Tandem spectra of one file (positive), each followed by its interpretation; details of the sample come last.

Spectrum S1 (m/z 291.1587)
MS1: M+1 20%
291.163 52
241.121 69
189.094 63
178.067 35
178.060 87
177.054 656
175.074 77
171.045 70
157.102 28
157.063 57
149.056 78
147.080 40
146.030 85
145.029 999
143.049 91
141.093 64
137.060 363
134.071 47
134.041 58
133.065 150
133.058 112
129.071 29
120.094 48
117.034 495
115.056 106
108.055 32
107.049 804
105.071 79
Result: Assigned ions: 145.029 C9H5O2+, 107.049 C7H7O+. Tentatively [6]-Dehydrogingerdione, CCCCCC(=O)CC(=O)C=Cc1ccc(O)c(OC)c1 (C17H22O4, [M+H]+). Estimated probability 0.65. Retention 64 s. CE 20.
Structure candidates for C17H22O4 [M+H]+, most likely first: [6]-Dehydrogingerdione, CCCCCC(=O)CC(=O)C=Cc1ccc(O)c(OC)c1: 0.65; not listed: 0.35

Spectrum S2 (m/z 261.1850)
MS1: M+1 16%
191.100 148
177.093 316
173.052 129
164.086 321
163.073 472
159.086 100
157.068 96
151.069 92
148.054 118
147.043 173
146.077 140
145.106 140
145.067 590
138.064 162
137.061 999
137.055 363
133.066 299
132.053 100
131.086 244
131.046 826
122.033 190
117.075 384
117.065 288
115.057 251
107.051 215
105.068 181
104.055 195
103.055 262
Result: Assigned ions: 177.093 C11H13O2+, 133.066 C9H9O+, 103.055 C8H7+. Ion formula probably C17H25O2+. Some main peaks are unassigned, so the spectrum may be mixed. Retention 64 s. CE 20.

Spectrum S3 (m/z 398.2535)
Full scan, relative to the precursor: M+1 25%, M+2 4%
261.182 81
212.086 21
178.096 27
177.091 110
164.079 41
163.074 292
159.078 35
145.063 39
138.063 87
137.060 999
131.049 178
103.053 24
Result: Fragment formulas: 163.074 C10H11O2+, 137.060 C8H9O2+, 131.049 C9H7O+. [M+NH4]+ of C21H32O6; a weak lead is Diacetoxy-6-gingerdiol, CCCCCC(CC(CCc1ccc(O)c(OC)c1)OC(C)=O)OC(C)=O or something close to it. Estimated probability 0.65. Retention 63 s. CE 20.
Structure candidates for C21H32O6 [M+NH4]+, most likely first: Diacetoxy-6-gingerdiol, CCCCCC(CC(CCc1ccc(O)c(OC)c1)OC(C)=O)OC(C)=O: 0.65; not listed: 0.35

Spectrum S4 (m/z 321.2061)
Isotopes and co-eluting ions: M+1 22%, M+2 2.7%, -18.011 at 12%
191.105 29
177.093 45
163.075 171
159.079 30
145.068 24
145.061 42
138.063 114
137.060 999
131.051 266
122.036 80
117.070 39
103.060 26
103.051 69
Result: Ion formula C19H29O4+; adduct and structure open. A better scan would help confirm this. Estimated probability 0.94. Retention 63 s. CE 20.

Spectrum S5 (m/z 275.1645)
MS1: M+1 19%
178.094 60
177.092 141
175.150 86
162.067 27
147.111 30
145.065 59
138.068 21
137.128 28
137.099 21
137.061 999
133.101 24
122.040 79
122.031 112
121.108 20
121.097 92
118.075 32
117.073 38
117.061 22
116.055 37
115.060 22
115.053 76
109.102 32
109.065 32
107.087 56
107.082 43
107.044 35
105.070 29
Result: Main product ions: 177.092 C11H13O2+, 145.065 C10H9O+, 137.061 C8H9O2+, 115.053 C9H7+. Ion formula probably C17H23O3+. Estimated probability 0.81. Retention 64 s. CE 20.

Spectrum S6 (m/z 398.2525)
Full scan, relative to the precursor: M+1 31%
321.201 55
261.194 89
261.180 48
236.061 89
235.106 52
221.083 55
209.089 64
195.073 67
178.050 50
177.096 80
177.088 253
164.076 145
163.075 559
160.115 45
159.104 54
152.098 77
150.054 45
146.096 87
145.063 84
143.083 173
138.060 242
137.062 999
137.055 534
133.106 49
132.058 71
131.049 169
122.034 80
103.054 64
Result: Assigned ions: 163.075 C10H11O2+, 131.049 C9H7O+. Ion formula probably C21H36NO6+. Some main peaks are unassigned, so the spectrum may be mixed. Retention 65 s. CE 20.

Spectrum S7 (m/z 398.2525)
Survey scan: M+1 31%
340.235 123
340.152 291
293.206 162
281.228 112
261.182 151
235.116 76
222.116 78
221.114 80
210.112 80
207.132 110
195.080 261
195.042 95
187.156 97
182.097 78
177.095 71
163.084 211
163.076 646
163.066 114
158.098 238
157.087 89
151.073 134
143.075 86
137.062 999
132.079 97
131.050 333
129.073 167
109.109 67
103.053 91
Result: Fragment formulas: 163.076 C10H11O2+, 131.050 C9H7O+. Ion formula probably C21H36NO6+. Some main peaks are unassigned, so the spectrum may be mixed. Retention 66 s. CE 20.

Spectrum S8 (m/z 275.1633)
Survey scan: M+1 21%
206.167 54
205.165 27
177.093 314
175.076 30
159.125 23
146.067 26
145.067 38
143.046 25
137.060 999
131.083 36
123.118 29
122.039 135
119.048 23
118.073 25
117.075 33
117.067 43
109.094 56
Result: Ion formula probably C17H23O3+. A better scan would help confirm this. Estimated probability 0.81. Retention 66 s. CE 20.

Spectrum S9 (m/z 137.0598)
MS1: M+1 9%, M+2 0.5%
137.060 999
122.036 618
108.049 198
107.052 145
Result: Ion formula probably C8H9O2+. Estimated probability 0.83. Retention 66 s. CE 20.
Structure candidates for C8H8O2 [M+H]+, most likely first: 2,3-dimethoxycyclohexa-1,3-dien-5-yne, COc1cc#ccc1OC: 0.08; 1,4-dimethoxycyclohexa-1,3-dien-5-yne, COc1c#cc(OC)cc1: 0.04; 4-(methoxymethylidene)cyclohexa-2,5-dien-1-one, COC=C1C=CC(=O)C=C1: 0.04; not listed: 0.84

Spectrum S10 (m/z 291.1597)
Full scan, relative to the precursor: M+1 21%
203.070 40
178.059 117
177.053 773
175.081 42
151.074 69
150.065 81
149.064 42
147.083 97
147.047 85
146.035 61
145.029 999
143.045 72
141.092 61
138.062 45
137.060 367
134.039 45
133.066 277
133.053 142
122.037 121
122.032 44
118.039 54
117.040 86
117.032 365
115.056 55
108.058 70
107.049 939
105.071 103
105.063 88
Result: Fragments: 177.053 C10H9O3+, 145.029 C9H5O2+, 137.060 C8H9O2+, 107.049 C7H7O+. Tentatively [6]-Dehydrogingerdione, CCCCCC(=O)CC(=O)C=Cc1ccc(O)c(OC)c1 (C17H22O4, [M+H]+). Estimated probability 0.65. Retention 64 s. CE 20.
Structure candidates for C17H22O4 [M+H]+, most likely first: [6]-Dehydrogingerdione, CCCCCC(=O)CC(=O)C=Cc1ccc(O)c(OC)c1: 0.65; not listed: 0.35

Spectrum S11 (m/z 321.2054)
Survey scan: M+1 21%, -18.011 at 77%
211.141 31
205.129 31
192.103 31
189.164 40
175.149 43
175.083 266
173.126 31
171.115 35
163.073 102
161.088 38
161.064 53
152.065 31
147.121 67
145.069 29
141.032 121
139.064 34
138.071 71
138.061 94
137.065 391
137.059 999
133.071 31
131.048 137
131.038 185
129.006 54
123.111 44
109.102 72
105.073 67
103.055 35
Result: Ion formula probably C19H29O4+. Estimated probability 0.80. Retention 66 s. CE 20.

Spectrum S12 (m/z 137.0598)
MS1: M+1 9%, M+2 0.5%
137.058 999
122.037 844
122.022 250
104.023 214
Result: Ion formula probably C8H9O2+. Estimated probability 0.89. Retention 65 s. CE 20.
Structure candidates for C8H8O2 [M+H]+, most likely first: 5-methyl-2H-furo[2,3-c]pyran, CC1=CC2=CCOC2=CO1: 0.07; 2,7-dimethyl-6-oxabicyclo[3.1.1]hepta-1,3,5(7)-trien-3-ol, Cc1c(O)cc2c(C)c1O2: 0.04; 7-methyl-2H-furo[2,3-c]pyran, CC1=C2OCC=C2C=CO1: 0.03; not listed: 0.86

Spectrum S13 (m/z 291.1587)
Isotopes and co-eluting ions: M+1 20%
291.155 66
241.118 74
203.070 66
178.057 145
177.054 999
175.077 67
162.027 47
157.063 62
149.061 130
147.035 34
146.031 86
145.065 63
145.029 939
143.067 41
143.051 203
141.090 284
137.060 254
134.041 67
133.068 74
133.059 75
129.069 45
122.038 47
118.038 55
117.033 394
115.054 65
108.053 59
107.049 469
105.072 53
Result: Likely 1-Dehydro-[6]-gingerdione, CCCCCC(O)=CC(=O)C=Cc1ccc(O)c(OC)c1 (C17H22O4, [M+H]+). Estimated probability 0.72. Retention 65 s. CE 20.
Structure candidates for C17H22O4 [M+H]+, most likely first: 1-Dehydro-[6]-gingerdione, CCCCCC(O)=CC(=O)C=Cc1ccc(O)c(OC)c1: 0.72; not listed: 0.28

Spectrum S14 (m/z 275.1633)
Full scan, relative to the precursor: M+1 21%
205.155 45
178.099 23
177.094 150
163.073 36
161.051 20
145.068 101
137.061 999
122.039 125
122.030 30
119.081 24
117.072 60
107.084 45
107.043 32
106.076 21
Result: Ion formula probably C17H23O3+. A better scan would help confirm this. Estimated probability 0.81. Retention 65 s. CE 20.

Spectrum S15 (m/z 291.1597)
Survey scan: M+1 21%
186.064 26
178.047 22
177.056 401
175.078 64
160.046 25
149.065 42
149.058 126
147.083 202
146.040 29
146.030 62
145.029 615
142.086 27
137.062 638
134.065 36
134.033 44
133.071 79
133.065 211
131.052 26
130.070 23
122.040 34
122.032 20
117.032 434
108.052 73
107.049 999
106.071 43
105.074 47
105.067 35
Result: Tentatively 1-Dehydro-[6]-gingerdione, CCCCCC(O)=CC(=O)C=Cc1ccc(O)c(OC)c1 (C17H22O4, [M+H]+). A better scan would help confirm this. Estimated probability 0.69. Retention 63 s. CE 20.
Structure candidates for C17H22O4 [M+H]+, most likely first: 1-Dehydro-[6]-gingerdione, CCCCCC(O)=CC(=O)C=Cc1ccc(O)c(OC)c1: 0.69; not listed: 0.31

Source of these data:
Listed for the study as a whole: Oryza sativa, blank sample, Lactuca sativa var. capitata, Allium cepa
MS platform: Waters Xevo G2 Q-Tof
Run details: organism: Zingiber officinale; tissue: rhizome
Title: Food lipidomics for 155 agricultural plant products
